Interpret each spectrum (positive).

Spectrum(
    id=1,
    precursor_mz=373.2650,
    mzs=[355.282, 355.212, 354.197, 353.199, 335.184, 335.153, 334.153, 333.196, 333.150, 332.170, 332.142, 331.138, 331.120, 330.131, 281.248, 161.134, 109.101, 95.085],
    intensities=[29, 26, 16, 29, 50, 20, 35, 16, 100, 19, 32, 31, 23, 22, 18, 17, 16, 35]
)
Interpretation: Fragments with one fitting formula: 109.101 C8H13+, 95.085 C7H11+. No confident formula. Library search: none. tR 5.4 min.

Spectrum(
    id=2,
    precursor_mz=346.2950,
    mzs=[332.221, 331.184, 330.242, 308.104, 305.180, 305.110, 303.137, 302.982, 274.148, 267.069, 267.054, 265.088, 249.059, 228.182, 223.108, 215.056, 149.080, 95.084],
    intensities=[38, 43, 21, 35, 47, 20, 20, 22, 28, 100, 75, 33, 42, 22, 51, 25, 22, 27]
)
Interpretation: Tentative composition C19H40NO4+. This scan alone may not settle the call. Much of the strong signal is not assigned to this ion. tR 5.4 min.

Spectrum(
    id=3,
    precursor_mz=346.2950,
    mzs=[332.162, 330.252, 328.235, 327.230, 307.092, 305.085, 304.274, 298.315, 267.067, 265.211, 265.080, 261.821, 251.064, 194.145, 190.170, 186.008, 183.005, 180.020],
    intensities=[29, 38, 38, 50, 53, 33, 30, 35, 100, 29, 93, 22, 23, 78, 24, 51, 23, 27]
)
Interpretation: Tentative composition C19H40NO4+. This scan alone may not settle the call. Much of the strong signal is not assigned to this ion. tR 5.4 min.

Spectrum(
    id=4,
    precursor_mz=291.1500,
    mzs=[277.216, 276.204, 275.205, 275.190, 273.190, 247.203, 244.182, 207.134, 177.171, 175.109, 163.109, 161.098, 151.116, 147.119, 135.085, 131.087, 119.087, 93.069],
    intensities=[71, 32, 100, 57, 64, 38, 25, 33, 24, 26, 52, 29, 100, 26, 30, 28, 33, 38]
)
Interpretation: No confident formula. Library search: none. tR 5.5 min.

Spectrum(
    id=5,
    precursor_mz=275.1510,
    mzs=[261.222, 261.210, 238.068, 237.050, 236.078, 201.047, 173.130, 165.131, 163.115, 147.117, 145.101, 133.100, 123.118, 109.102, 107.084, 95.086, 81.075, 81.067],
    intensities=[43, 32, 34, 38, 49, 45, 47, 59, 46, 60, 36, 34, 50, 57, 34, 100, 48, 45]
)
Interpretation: Neutral losses: C6H12O6 to 95.086. Fragments with one fitting formula: 147.117 C11H15+, 145.101 C11H13+, 109.102 C8H13+, 95.086 C7H11+. No confident formula. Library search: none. tR 5.4 min.

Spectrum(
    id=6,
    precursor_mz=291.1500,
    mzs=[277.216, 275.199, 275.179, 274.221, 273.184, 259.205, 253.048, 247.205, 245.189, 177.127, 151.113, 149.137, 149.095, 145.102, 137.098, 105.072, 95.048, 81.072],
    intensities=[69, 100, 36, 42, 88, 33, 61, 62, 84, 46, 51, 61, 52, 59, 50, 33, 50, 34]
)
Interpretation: Fragments with one fitting formula: 145.102 C11H13+. No confident formula. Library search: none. tR 5.5 min.

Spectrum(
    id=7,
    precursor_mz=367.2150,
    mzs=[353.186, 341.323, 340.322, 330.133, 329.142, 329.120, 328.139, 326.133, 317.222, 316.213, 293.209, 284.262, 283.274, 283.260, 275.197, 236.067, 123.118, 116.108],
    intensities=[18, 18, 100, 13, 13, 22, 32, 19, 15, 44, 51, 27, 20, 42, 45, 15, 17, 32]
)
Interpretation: Fragments with one fitting formula: 123.118 C9H15+, 116.108 C6H14NO+. No confident formula. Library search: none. tR 5.4 min.

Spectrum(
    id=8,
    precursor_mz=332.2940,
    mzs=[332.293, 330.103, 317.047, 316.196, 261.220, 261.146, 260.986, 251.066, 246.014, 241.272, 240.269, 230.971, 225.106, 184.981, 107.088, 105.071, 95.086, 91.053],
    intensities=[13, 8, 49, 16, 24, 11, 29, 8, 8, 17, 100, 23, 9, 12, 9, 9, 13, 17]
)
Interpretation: Fragments with one fitting formula: 105.071 C8H9+, 95.086 C7H11+. No confident formula. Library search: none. tR 5.6 min.

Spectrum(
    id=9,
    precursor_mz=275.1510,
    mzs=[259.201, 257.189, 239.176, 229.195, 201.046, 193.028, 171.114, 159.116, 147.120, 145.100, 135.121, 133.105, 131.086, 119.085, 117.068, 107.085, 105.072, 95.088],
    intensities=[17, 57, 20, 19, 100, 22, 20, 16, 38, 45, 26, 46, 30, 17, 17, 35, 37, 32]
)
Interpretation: Neutral losses: C6H12O6 to 95.088. Fragments with one fitting formula: 131.086 C10H11+. No confident formula. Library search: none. tR 5.4 min.

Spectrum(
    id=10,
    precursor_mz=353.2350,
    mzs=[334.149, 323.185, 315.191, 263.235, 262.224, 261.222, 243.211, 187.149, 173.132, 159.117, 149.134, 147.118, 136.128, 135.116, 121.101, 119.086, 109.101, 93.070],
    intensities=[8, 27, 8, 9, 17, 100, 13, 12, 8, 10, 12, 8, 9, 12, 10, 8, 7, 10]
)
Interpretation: Formula candidates: C21H29N4O+ (53% of fragment height). The first would be C21H28N4O as [M+H]+. Under C21H29N4O+: peaks explained: 243.211 C18H27+, 187.149 C14H19+, 173.132 C13H17+, 159.117 C12H15+, 135.116 C10H15+, 121.101 C9H13+, 119.086 C9H11+, 109.101 C8H13+, 93.070 C7H9+. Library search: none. tR 5.6 min.

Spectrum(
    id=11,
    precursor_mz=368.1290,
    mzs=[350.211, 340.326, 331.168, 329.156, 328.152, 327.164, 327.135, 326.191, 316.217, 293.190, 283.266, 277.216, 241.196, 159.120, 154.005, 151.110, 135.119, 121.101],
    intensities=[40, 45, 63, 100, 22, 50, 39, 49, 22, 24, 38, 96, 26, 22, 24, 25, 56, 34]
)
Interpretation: Fragments with one fitting formula: 121.101 C9H13+. No confident formula. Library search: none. tR 5.6 min.

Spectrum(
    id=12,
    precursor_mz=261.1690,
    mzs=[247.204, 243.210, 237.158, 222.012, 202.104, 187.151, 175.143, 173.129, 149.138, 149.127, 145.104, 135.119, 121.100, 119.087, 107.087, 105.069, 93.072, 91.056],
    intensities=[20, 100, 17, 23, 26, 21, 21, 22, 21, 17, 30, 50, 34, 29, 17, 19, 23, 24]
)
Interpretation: Tentative composition C13H25O5+. This spectrum alone may not be enough to confirm it. tR 5.3 min.

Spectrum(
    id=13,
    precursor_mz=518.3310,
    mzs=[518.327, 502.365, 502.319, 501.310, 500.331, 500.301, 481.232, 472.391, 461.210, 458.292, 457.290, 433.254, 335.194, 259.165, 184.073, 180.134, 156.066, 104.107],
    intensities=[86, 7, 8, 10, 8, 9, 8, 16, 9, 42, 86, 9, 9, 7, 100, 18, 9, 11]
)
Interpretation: Fragments with one fitting formula: 156.066 C7H10NO3+, 104.107 C5H14NO+. No confident formula. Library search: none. tR 5.5 min.

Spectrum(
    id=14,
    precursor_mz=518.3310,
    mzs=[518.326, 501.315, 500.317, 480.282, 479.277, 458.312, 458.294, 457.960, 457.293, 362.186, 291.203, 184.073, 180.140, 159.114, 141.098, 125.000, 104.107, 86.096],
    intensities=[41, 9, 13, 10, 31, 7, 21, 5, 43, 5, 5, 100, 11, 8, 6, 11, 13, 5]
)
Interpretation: Fragments with one fitting formula: 104.107 C5H14NO+, 86.096 C5H12N+. No confident formula. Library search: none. tR 5.5 min.

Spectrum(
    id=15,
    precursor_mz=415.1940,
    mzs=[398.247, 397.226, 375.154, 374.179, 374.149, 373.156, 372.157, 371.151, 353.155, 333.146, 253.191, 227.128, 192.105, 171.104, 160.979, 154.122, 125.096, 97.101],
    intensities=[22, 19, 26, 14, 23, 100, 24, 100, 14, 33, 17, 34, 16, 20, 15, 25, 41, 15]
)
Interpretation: Fragments with one fitting formula: 125.096 C8H13O+. No confident formula. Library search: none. tR 5.3 min.

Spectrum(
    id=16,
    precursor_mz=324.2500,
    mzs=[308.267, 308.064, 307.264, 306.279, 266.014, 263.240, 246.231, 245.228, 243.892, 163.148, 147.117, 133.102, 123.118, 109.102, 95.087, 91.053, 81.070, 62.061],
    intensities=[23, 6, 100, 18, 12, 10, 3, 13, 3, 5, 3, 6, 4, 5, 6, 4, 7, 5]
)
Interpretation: Fragments with one fitting formula: 81.070 C6H9+. No confident formula. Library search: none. tR 5.3 min.

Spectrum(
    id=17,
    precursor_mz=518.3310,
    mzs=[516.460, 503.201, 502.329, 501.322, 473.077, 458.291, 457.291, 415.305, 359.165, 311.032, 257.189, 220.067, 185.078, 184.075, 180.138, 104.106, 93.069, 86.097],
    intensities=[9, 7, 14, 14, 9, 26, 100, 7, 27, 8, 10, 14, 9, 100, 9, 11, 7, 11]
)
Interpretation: Fragments with one fitting formula: 93.069 C7H9+, 86.097 C5H12N+. No confident formula. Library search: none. tR 5.5 min.

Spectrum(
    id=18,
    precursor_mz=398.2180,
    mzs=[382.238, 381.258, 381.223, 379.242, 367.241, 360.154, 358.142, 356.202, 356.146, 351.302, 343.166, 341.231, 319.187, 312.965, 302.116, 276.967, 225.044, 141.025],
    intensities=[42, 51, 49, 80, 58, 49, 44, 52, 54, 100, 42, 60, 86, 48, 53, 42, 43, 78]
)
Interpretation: Tentative composition C20H32NO7+. tR 5.3 min.

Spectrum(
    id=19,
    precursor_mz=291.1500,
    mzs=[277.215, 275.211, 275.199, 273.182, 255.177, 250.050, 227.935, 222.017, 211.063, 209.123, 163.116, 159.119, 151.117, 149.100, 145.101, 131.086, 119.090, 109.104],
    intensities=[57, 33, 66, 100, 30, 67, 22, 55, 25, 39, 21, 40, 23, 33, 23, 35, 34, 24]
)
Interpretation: Fragments with one fitting formula: 145.101 C11H13+, 131.086 C10H11+. No confident formula. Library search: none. tR 5.5 min.

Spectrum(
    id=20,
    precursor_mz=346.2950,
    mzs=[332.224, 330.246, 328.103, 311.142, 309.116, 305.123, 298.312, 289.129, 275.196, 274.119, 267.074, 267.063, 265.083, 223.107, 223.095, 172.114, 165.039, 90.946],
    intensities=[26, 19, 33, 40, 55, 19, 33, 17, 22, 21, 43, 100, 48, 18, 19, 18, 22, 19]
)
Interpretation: Tentative composition C19H40NO4+. This scan alone may not settle the call. tR 5.4 min.

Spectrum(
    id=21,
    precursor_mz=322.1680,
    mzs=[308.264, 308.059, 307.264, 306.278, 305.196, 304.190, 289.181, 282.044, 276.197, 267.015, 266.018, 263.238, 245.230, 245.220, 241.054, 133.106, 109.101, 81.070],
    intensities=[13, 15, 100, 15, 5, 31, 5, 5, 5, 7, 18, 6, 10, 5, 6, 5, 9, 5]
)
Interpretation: Fragments with one fitting formula: 109.101 C8H13+, 81.070 C6H9+. No confident formula. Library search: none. tR 5.3 min.

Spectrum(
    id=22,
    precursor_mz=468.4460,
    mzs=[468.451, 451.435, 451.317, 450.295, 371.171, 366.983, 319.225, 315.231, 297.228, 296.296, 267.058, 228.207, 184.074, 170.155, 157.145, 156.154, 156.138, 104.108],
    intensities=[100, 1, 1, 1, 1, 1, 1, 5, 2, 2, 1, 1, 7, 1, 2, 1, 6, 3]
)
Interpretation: Fragments with one fitting formula: 157.145 C7H17N4+, 104.108 C5H14NO+. No confident formula. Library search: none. tR 5.5 min.

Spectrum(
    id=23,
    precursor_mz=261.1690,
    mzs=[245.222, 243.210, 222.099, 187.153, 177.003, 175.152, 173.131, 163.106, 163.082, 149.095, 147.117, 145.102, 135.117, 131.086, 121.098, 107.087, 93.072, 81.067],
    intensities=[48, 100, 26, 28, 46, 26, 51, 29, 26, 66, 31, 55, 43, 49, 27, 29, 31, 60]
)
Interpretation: Tentative composition C13H25O5+. This spectrum alone may not be enough to confirm it. tR 5.3 min.

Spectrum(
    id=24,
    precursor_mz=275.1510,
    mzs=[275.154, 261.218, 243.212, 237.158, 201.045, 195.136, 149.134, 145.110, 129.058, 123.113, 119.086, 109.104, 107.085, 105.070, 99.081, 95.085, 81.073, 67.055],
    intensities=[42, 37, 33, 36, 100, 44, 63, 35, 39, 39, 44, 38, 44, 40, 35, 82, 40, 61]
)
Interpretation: Fragments with one fitting formula: 119.086 C9H11+, 105.070 C8H9+, 95.085 C7H11+, 67.055 C5H7+. No confident formula. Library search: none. tR 5.4 min.

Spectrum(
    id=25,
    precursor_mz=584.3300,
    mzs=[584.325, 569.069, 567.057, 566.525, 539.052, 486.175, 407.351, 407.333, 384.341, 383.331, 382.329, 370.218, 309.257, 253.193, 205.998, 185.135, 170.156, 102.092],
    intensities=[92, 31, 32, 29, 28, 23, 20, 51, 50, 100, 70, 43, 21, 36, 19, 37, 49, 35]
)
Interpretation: Fragments with one fitting formula: 102.092 C5H12NO+. No confident formula. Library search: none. tR 5.3 min.

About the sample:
Species: Lecanicillium psalliotae
Mass spectrometer: Xevo TQ MS
Sample: medium: oats; strain: H35
Dataset: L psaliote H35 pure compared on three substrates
Tags: Hyperparasite fungi
MassIVE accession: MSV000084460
